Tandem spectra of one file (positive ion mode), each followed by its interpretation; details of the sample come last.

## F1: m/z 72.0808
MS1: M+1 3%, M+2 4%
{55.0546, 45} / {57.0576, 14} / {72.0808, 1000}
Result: Composition C4H10N+; not identified further. Confidence 1.00. Observed at 4.9 min.
Peak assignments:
  55.0546 = C4H7+ loss of NH3
  72.0808 = C4H10N+ (precursor)

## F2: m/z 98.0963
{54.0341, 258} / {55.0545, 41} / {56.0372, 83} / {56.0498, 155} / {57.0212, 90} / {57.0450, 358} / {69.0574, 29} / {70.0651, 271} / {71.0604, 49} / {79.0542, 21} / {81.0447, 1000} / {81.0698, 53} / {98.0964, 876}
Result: C6H12N+; most likely C6H11N as [M+H]+. No structure assigned. The spectrum may be mixed. Observed at 4.9 min.

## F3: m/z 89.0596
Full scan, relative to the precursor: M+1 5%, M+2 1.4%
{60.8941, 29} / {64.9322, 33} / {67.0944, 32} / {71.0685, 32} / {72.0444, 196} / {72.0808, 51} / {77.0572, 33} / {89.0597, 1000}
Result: Best ion formula, uncertain: C4H9O2+. This ion alone may not settle the call. Observed at 5.0 min.

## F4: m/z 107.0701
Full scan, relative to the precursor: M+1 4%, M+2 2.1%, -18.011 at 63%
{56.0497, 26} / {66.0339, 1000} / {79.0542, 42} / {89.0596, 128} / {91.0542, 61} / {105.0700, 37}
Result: Composition C4H11O3+; not identified further. Much of the strong signal is not assigned to this ion. Observed at 5.0 min.

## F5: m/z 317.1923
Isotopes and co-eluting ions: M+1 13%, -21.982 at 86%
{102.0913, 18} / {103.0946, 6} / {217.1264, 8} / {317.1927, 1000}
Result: Composition C14H30NaO6+; not identified further. This ion alone may not settle the call. Observed at 5.0 min.

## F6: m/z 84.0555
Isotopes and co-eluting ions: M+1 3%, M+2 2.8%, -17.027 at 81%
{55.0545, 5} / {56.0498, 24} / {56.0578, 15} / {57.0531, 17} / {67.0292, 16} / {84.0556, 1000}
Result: C3H6N3+; most likely C3H5N3 as [M+H]+. No structure assigned. Observed at 5.0 min.

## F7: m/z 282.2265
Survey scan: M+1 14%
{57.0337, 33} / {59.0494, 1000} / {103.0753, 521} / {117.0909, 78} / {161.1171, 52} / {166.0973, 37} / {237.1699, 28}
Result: C13H32NO5+; most likely C13H28O5 as [M+NH4]+. No structure assigned. Confidence 0.70. Observed at 5.0 min.
Peak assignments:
  59.0494 = C3H7O+
  103.0753 = C5H11O2+
  117.0909 = C6H13O2+

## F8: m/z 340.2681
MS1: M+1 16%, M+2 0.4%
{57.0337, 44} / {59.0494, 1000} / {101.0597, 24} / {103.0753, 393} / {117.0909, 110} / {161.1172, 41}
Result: C16H38NO6+; most likely C16H34O6 as [M+NH4]+. No structure assigned. Confidence 0.89. Observed at 5.0 min.
Peak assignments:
  57.0337 = C3H5O+
  59.0494 = C3H7O+
  103.0753 = C5H11O2+
  117.0909 = C6H13O2+
  161.1172 = C8H17O3+

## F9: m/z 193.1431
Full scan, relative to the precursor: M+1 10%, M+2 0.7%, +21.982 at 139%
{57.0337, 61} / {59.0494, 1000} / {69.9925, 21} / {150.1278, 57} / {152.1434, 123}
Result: C9H21O4+; most likely C9H20O4 as [M+H]+. No structure assigned. Confidence 0.71. Observed at 5.1 min.
Chance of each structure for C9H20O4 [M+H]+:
  0.12 2-[2-(2-hydroxypropoxy)propoxy]propan-1-ol, CC(O)COC(C)COC(C)CO
  0.05 3-[3-(3-hydroxypropoxy)propoxy]propan-1-ol, OCCCOCCCOCCCO
  0.83 none of these
Peak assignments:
  57.0337 = C3H5O+
  59.0494 = C3H7O+

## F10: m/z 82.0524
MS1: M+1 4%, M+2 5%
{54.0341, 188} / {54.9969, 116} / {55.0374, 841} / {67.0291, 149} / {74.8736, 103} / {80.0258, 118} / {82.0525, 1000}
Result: Low-mass fragments fit 67.0291 C3H3N2+, 54.0341 C3H4N+. No formula scored well. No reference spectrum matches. Observed at 5.1 min.

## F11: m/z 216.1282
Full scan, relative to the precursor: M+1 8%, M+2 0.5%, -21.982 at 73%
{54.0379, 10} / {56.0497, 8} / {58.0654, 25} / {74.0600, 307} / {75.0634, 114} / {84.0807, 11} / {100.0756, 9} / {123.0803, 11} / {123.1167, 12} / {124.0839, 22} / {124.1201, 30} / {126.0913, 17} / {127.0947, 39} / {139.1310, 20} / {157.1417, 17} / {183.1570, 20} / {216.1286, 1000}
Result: Low-mass fragments fit 58.0654 C3H8N+. No formula scored well. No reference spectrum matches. Observed at 5.2 min.

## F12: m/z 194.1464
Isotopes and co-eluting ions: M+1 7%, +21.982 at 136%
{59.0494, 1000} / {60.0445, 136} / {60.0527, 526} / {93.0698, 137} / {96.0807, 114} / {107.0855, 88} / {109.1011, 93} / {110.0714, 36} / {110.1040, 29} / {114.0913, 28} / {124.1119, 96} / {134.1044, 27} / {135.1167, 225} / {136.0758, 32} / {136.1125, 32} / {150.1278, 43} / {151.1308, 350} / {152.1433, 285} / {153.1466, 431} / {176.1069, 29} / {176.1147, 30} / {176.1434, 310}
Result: Best ion formula, uncertain: C9H21O4+. What was isolated is the M+1 isotope of that ion. Observed at 5.2 min.

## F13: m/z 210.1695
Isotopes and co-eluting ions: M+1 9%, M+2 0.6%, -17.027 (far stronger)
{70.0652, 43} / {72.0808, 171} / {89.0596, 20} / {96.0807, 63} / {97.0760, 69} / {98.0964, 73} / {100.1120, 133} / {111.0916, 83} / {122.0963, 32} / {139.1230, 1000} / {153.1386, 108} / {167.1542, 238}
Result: Composition C9H24NO4+; not identified further. A better scan would help confirm this. Much of the strong signal is not assigned to this ion. Observed at 5.2 min.

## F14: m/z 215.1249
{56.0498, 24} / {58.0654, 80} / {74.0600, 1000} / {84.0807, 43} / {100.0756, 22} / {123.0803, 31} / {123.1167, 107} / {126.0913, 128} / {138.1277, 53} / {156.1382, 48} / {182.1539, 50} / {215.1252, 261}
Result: Best ion formula, uncertain: C9H20NaO4+. This ion alone may not settle the call. Much of the strong signal is not assigned to this ion. The spectrum may be mixed. Observed at 5.2 min.

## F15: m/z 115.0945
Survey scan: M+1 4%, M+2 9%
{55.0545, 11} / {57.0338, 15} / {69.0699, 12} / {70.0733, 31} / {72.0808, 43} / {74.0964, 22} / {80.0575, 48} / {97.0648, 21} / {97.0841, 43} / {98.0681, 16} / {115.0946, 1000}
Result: Composition C6H12NO+; not identified further. What was isolated is the M+1 isotope of that ion. Observed at 5.2 min.

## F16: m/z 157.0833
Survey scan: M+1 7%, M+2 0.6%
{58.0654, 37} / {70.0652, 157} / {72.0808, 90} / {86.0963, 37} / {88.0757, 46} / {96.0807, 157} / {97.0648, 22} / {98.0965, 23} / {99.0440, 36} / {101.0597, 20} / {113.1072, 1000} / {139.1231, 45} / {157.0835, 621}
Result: No formula scored well. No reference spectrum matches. Observed at 5.2 min.

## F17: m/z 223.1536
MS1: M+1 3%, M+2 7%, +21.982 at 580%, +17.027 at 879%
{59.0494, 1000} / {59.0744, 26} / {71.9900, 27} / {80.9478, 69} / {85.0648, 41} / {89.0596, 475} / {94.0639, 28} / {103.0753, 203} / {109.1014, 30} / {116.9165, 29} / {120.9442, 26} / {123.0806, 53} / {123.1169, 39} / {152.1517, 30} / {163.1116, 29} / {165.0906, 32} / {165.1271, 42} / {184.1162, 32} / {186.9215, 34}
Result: Tentatively Tetraglyme, COCCOCCOCCOCCOC or a related isomer (C10H22O5, [M+H]+). Class: Organooxygen compounds. Confidence 0.70. Observed at 5.2 min.
Chance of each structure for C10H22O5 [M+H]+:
  0.38 Tetraglyme, COCCOCCOCCOCCOC
  0.04 CC(O)COC(C)COCCOCCO (in silico)
  0.58 none of these
Peak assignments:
  59.0494 = C3H7O+
  85.0648 = C5H9O+
  89.0596 = C4H9O2+
  103.0753 = C5H11O2+
  123.0806 = C8H11O+

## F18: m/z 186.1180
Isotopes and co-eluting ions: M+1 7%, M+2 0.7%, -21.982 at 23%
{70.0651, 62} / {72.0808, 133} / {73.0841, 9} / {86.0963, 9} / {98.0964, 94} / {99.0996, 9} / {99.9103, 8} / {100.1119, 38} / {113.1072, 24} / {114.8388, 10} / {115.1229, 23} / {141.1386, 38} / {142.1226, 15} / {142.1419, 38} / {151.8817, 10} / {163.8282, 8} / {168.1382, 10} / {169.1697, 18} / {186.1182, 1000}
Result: Low-mass fragments fit 141.1386 C8H17N2+, 115.1229 C6H15N2+, 113.1072 C6H13N2+. No formula scored well. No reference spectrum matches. Observed at 5.3 min.

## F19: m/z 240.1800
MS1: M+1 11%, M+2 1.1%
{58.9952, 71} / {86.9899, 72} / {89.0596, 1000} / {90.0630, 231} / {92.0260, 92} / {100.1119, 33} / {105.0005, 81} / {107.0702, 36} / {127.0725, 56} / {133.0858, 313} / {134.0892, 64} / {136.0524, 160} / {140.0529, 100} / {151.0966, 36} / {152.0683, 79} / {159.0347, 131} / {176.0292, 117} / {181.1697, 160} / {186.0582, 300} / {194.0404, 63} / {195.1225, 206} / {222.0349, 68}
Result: Composition C10H26NO5+; not identified further. A better scan would help confirm this. Much of the strong signal is not assigned to this ion. Observed at 5.3 min.

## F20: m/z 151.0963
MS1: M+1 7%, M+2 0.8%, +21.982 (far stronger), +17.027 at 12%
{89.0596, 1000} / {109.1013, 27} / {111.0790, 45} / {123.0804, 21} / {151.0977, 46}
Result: [M+H]+ of C6H14O4, probably Triethylene glycol, OCCOCCOCCO. Confidence 0.80. Observed at 5.3 min.
Chance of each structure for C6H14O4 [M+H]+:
  0.80 Triethylene glycol, OCCOCCOCCO
  0.20 none of these
Peak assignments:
  89.0596 = C4H9O2+ from *CCOCCO
  151.0977 = C6H15O4+ (precursor)

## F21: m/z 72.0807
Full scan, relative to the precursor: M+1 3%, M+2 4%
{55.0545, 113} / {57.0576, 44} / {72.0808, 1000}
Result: Composition C4H10N+; not identified further. May be an in-source fragment. Confidence 0.96. Observed at 5.4 min.
Peak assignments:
  55.0545 = C4H7+ loss of NH3
  72.0808 = C4H10N+ (precursor)

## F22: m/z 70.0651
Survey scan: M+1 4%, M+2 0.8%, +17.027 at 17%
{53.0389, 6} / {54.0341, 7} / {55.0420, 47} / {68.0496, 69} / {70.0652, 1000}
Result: Composition C4H8N+; not identified further. Observed at 5.4 min.

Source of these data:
Species: Mus musculus
MS platform: Thermo Exactive Plus Orbitrap
Method: HILIC, positive mode
Material: bone marrow-derived macrophages
Time: 9 h
Treatment: medium control (no LPS, complete medium)
Genotype: wild type
Sample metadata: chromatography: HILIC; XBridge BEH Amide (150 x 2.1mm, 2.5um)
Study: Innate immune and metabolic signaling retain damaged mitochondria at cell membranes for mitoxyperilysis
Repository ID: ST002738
